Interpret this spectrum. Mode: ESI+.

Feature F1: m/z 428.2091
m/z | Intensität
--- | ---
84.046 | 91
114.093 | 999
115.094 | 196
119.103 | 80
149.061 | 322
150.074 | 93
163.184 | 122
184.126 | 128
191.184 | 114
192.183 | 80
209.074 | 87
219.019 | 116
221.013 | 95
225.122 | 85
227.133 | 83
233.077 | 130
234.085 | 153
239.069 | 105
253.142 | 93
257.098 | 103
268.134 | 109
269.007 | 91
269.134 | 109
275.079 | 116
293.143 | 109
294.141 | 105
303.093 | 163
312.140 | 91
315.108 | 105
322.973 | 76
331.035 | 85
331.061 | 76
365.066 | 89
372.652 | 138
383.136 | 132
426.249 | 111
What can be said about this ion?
Ion formula probably C24H30NO6+. This scan alone may not settle the call. Observed at 1.3 min.

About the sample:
Organism: Homo sapiens
Acquired on: maXis
Preparation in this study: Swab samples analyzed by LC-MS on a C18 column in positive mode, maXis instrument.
Method: C18 column, positive mode, maXis
Material: skin swab, hand
Title: Surferbiome London
